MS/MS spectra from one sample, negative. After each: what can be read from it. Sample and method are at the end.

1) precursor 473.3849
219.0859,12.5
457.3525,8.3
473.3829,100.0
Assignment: Ion formula probably C27H53O6-. This ion alone may not settle the call. Elutes at 9.8 min.

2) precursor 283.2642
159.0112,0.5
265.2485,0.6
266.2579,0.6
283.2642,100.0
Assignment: Ion formula C18H35O2-; adduct and structure open. Elutes at 10.0 min.

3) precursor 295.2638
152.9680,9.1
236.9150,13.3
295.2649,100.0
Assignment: Ion formula C19H35O2-; adduct and structure open. This scan alone may not settle the call. Elutes at 9.6 min.

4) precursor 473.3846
219.0844,10.9
457.3521,13.8 C26H49O6- (loss of CH4)
473.3839,100.0 C27H53O6- precursor
Assignment: Ion formula probably C27H53O6-. This ion alone may not settle the call. Elutes at 9.6 min.

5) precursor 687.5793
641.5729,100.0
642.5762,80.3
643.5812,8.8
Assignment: Likely inorganic or metal-containing ion. Elutes at 9.6 min.

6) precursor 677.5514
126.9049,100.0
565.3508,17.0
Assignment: Likely inorganic or metal-containing ion. This scan alone may not settle the call. Elutes at 9.8 min.

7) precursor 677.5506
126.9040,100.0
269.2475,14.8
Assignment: Likely inorganic or metal-containing ion. This scan alone may not settle the call. Elutes at 9.6 min.

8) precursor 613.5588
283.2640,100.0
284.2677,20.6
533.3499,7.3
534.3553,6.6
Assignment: Candidate ion formulas, none certain: C41H73O3-, score 0.46. Elutes at 10.0 min.

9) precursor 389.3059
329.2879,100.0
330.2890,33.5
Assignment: Ion formula probably C25H41O3-. This scan alone may not settle the call. Elutes at 9.5 min.

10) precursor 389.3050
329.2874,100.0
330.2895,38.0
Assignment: Ion formula probably C25H41O3-. This scan alone may not settle the call. Elutes at 10.1 min.

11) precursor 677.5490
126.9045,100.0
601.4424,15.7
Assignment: Likely inorganic or metal-containing ion. This scan alone may not settle the call. Elutes at 10.1 min.

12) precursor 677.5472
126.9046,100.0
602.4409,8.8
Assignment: Likely inorganic or metal-containing ion. This scan alone may not settle the call. Elutes at 9.9 min.

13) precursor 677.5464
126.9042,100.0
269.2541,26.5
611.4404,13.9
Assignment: Likely inorganic or metal-containing ion. This scan alone may not settle the call. Elutes at 9.5 min.

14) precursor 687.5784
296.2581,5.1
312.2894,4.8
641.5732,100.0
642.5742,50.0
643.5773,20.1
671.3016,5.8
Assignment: Likely inorganic or metal-containing ion. Elutes at 10.0 min.

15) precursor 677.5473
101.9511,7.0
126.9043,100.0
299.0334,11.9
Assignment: Likely inorganic or metal-containing ion. This scan alone may not settle the call. Elutes at 9.8 min.

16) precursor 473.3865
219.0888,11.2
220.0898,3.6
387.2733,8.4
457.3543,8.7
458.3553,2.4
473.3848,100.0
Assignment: Ion formula probably C27H53O6-. This scan alone may not settle the call. Elutes at 10.5 min.

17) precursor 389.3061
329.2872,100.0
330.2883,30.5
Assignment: Ion formula C25H41O3-; adduct and structure open. This scan alone may not settle the call. Elutes at 10.2 min.

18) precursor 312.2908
221.0680,10.0
264.2693,20.7 C18H34N- (loss of CH4O2)
274.8822,8.1
312.2920,100.0 C19H38NO2- precursor
Assignment: Ion formula probably C19H38NO2-. Elutes at 10.4 min.

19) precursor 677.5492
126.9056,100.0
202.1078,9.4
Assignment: Likely inorganic or metal-containing ion. This scan alone may not settle the call. Elutes at 10.1 min.

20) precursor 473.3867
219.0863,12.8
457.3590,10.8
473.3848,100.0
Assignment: Ion formula probably C27H53O6-. This ion alone may not settle the call. Elutes at 9.9 min.

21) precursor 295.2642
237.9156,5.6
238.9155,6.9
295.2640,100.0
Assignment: Ion formula probably C19H35O2-. Elutes at 9.6 min.

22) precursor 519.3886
473.3836,100.0 C27H53O6- (loss of CH2O2)
474.3877,38.6
475.3658,4.1 C26H51O7- (loss of C2H4O)
475.3839,8.3
Assignment: Ion formula C28H55O8-; adduct and structure open. This scan alone may not settle the call. Elutes at 10.1 min.

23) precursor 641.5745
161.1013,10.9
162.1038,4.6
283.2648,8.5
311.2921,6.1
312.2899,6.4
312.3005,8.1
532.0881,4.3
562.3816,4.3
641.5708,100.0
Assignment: Ion formula probably C39H77O6-. This scan alone may not settle the call. Elutes at 10.5 min.

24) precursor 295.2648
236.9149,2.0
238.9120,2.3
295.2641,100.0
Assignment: Ion formula C19H35O2-; adduct and structure open. This scan alone may not settle the call. Elutes at 9.7 min.

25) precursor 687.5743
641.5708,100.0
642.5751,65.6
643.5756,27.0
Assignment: Likely inorganic or metal-containing ion. Elutes at 9.5 min.

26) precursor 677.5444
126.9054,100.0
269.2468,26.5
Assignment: Likely inorganic or metal-containing ion. This scan alone may not settle the call. Elutes at 9.6 min.

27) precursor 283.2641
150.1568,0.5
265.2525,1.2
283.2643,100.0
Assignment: Ion formula C18H35O2-; adduct and structure open. This scan alone may not settle the call. Elutes at 10.0 min.

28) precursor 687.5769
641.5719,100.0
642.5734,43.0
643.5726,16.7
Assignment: Likely inorganic or metal-containing ion. Elutes at 10.1 min.

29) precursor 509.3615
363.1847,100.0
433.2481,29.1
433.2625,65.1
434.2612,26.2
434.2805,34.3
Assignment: Ion formula probably C27H54ClO6-. This ion alone may not settle the call. Some main peaks are unassigned, so the spectrum may be mixed. Elutes at 10.4 min.

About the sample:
Acquired on: Bruker timsTOF
Run type: blank
Project: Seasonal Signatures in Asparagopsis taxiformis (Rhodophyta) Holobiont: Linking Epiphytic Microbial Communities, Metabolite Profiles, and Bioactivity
